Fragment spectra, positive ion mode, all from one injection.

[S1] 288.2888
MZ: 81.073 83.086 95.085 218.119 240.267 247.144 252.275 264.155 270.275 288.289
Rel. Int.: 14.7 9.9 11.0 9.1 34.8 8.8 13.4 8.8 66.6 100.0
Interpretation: Ion C17H38NO2+, likely [M+H]+ of C17H37NO2; structure open. Observed at 383 s.

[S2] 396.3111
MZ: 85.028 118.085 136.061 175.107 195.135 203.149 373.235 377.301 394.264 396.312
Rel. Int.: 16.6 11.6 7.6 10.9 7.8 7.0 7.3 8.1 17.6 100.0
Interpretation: Tentative composition C23H42NO4+. Observed at 394 s.

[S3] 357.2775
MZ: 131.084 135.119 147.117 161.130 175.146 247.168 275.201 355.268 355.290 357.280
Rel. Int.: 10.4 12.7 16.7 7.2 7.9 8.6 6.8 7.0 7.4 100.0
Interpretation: The ion is C24H37O2+. Observed at 378 s.

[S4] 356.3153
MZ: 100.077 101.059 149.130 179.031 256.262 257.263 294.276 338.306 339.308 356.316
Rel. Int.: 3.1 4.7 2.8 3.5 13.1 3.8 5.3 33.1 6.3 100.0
ion: - [C5H9O2+] - - [C16H34NO+ (loss of C5H8O2)] - [C19H36NO+ (loss of C2H6O2)] [C21H40NO2+ (loss of H2O)] - [precursor]
Interpretation: Ion C21H42NO3+, likely [M+H]+ of C21H41NO3; structure open. Observed at 420 s.

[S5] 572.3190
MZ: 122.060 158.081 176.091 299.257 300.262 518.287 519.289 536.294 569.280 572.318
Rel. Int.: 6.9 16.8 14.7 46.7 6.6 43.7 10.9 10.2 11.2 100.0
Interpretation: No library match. No confident formula. Mass differences fit 2 H2O to 536.294, 3 H2O to 518.287. Observed at 391 s.

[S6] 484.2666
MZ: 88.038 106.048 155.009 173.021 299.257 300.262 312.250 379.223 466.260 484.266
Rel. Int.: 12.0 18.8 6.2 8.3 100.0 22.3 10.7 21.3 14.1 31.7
ion: [C3H6NO2+] - [C3H8O5P+] [C3H10O6P+] [C18H35O3+ (loss of C3H8NO6P)] - [C18H34NO3+ (loss of C3H9O6P)] [C18H36O6P+ (loss of C3H7NO3)] - [precursor]
Interpretation: A weak lead: LPS 15:0, C21H42NO9P, [M+H]+. Observed at 391 s.

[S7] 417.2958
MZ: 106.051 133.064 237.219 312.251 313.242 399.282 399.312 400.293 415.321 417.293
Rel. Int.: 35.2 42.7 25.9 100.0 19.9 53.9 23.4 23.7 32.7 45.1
ion: - [C9H9O+] [C16H29O+ (loss of C5H12N2O5)] [C18H34NO3+ (loss of C3H7NO3)] - [C21H39N2O5+ (loss of H2O)] - - - [precursor]
Interpretation: Tentative composition C21H41N2O6+. This scan alone may not settle the call. Observed at 414 s.

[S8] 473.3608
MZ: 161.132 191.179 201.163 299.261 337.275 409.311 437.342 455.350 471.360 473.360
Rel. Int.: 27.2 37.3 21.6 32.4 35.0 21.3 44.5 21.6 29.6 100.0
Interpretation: The ion is C30H49O4+. Observed at 403 s.

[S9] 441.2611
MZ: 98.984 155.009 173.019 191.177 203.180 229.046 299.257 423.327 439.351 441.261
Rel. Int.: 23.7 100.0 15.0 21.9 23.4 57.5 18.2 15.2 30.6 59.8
ion: [H4O4P+] [C3H8O5P+] - - [C15H23+] [C6H14O7P+] [C18H35O3+ (loss of C2H7O5P)] - - [precursor]
Interpretation: A weak lead: LPG O-14:1, C20H41O8P, [M+H]+. Observed at 412 s.

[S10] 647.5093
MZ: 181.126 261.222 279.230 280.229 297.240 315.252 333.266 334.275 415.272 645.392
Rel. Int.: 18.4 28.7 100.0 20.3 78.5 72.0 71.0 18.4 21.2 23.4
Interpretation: Tentative composition C36H71O9+. Observed at 391 s.

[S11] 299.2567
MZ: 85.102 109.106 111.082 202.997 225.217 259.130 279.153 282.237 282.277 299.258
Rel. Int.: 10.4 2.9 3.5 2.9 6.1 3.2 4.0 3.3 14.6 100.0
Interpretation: Tentative composition C18H35O3+. Observed at 404 s.

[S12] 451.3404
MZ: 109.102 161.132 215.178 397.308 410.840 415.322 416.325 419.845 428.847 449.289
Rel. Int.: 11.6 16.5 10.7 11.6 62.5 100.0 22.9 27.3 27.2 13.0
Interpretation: The ion is C27H47O5+. Observed at 381 s.

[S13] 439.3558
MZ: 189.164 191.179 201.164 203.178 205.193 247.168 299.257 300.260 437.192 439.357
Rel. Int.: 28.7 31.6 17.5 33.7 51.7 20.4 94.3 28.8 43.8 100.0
ion: [C14H21+] [C14H23+] [C15H21+] [C15H23+] [C15H25+] [C16H23O2+ (loss of C14H24)] - - - [precursor]
Interpretation: The ion is C30H47O2+. Observed at 392 s.
Candidates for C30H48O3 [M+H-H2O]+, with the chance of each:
0.12 Ursolic acid, CC1CCC2(C(=O)O)CCC3(C)C(=CCC4C5(C)CCC(O)C(C)(C)C5CCC43C)C2C1C
0.09 Oleanolic acid, CC1(C)CCC2(C(=O)O)CCC3(C)C(=CCC4C5(C)CCC(O)C(C)(C)C5CCC43C)C2C1
0.05 Ursolic acid (Malol), CC1CC(C(=O)O)C2CCC3(C)C(=CCC4C5(C)CCC(O)C(C)(C)C5CCC43C)C2C1C
0.74 other

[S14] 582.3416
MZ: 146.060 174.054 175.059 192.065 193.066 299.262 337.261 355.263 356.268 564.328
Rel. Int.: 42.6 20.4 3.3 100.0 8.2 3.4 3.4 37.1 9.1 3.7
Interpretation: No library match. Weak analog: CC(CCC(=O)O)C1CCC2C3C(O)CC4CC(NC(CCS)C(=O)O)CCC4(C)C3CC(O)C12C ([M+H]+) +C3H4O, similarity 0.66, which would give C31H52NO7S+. No confident formula. Observed at 400 s.

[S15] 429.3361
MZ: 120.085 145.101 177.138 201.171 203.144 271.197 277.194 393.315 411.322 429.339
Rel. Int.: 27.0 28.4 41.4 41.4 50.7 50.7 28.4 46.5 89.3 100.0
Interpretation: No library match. No confident formula. Mass differences fit 2 H2O to 393.315. Fragments with one fitting formula: 145.101 C11H13+. Observed at 415 s.

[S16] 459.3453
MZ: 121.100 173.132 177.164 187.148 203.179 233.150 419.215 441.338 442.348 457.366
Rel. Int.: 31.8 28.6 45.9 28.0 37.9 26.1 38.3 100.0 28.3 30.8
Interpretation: Tentative composition C29H47O4+. This scan alone may not settle the call. Observed at 402 s.

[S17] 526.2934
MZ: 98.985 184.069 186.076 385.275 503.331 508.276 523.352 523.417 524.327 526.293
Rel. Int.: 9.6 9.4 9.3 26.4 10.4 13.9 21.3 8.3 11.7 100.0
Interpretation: Tentative composition C27H45NO7P+. Observed at 415 s.

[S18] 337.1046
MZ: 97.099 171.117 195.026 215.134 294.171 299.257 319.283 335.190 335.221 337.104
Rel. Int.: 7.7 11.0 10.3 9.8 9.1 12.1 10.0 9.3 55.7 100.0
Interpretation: Tentative composition C18H18NaO5+. This spectrum alone may not be enough to confirm it. Observed at 382 s.

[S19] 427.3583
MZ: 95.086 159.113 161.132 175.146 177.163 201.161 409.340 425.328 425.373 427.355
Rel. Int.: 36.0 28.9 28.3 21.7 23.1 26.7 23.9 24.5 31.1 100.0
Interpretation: The ion is C29H47O2+. This scan alone may not settle the call. Observed at 409 s.

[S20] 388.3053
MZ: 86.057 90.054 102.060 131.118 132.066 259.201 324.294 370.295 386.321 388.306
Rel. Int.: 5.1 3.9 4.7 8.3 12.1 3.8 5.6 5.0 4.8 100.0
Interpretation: Tentative composition C21H42NO5+. Observed at 377 s.

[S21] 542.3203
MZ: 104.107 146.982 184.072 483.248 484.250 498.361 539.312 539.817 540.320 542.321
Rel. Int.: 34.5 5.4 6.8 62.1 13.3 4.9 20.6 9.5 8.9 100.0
ion: [C5H14NO+] [C2H5NaO4P+] - [C23H41NaO7P+ (loss of C3H9N)] - - - - - [precursor]
Interpretation: A weak lead: LPC 18:2, C26H50NO7P, [M+Na]+. Observed at 418 s.

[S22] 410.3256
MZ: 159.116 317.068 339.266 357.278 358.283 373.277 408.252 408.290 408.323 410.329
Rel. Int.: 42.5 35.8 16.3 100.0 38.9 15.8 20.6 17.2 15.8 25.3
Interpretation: The ion is C24H44NO4+. Observed at 389 s.

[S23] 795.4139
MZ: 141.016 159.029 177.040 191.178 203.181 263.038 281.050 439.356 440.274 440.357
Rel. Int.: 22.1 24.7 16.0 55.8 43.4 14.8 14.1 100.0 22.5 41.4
ion: - [C6H7O5+] [C6H9O6+] [C14H23+] - [C9H11O9+] [C9H13O10+] [C30H47O2+] [C24H40O7+•] -
Interpretation: Tentatively Betavulgaroside IV, CC1(C)CCC2(C(=O)O)CCC3(C)C(=CCC4C5(C)CCC(OC6OC(C(=O)O)C(O)C(OC(OCC(=O)O)C(O)C(=O)O)C6O)C(C)(C)C5CCC43C)C2C1 or a related isomer (C41H62O15, [M+H]+). Observed at 395 s.
Candidates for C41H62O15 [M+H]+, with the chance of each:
0.65 Betavulgaroside IV, CC1(C)CCC2(C(=O)O)CCC3(C)C(=CCC4C5(C)CCC(OC6OC(C(=O)O)C(O)C(OC(OCC(=O)O)C(O)C(=O)O)C6O)C(C)(C)C5CCC43C)C2C1
0.35 other

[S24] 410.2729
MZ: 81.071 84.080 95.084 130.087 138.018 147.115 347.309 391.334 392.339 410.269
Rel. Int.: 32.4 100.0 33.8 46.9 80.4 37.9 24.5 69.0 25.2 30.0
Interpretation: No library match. No confident formula. Fragments with one fitting formula: 84.080 C5H10N+. Possible markers: 84.080 (lysine or pipecolate immonium). Observed at 403 s.

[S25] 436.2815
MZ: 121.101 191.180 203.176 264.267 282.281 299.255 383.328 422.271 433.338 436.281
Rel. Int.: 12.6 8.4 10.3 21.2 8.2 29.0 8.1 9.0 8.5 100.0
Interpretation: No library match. No confident formula. Fragments with one fitting formula: 121.101 C9H13+. Observed at 409 s.

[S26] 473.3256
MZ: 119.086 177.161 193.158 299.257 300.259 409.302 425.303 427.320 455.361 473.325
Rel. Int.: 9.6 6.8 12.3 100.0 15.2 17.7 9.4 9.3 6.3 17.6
ion: [C9H11+] - [C13H21O+] [C18H35O3+ (loss of C11H10O2)] - - [C28H41O3+ (loss of CH4O2)] [C28H43O3+ (loss of CH2O2)] - [precursor]
Interpretation: Tentative composition C29H45O5+. Observed at 417 s.

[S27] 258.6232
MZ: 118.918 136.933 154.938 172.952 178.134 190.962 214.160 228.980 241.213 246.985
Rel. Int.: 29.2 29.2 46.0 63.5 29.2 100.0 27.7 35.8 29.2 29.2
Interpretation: Likely inorganic or metal-containing ion. This scan alone may not settle the call. Observed at 413 s.

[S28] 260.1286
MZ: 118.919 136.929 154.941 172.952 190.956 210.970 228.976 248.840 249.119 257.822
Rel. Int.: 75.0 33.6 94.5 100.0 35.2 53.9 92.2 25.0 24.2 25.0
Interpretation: Likely inorganic or metal-containing ion. Observed at 404 s.

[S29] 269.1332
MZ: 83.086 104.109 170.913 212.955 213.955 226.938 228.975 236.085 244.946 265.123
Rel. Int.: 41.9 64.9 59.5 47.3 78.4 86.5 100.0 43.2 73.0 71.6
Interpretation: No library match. No confident formula. Fragments with one fitting formula: 83.086 C6H11+. Observed at 398 s.

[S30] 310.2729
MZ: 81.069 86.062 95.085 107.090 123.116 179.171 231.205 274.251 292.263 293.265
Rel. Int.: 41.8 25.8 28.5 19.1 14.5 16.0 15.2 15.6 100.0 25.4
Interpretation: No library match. Formula candidates: C19H36NO2+ (42% of fragment height). If right, neutral C19H35NO2, [M+H]+. If C19H36NO2+: assigned ions: 292.263 C19H34NO+, 274.251 C19H32N+, 123.116 C9H15+, 95.085 C7H11+, 81.069 C6H9+. Mass differences fit H2O to 292.263, 2 H2O to 274.251. Observed at 377 s.

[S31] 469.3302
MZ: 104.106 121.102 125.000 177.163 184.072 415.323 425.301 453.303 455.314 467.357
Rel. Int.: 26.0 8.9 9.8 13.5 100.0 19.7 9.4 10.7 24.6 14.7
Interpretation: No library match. No confident formula. Fragments with one fitting formula: 104.106 C5H14NO+. Possible markers: 104.106 (choline). Observed at 381 s.

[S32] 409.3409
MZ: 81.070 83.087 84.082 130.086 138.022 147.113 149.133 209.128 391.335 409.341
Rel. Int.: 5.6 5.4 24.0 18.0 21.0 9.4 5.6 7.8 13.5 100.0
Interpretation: Tentative composition C24H45N2O3+. This scan alone may not settle the call. Observed at 405 s.

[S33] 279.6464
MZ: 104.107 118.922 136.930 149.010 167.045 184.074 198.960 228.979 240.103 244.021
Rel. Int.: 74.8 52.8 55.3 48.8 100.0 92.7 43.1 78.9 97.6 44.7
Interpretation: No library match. No confident formula. Observed at 418 s.

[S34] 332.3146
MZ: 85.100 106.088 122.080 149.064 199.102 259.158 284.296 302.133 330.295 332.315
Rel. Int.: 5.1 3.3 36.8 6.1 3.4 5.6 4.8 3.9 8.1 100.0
ion: [C6H13+] - [C4H12NO3+] - - - - - - [precursor]
Interpretation: Tentative composition C19H42NO3+. Observed at 400 s.

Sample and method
Organism or sample type: Mus musculus
Instrument: Bruker impact HD (Q-TOF)
Preparation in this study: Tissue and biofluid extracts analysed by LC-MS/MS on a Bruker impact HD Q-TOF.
Material: feces
Treatment: saline (vehicle control)
Time: embryonic day 17.5
Title: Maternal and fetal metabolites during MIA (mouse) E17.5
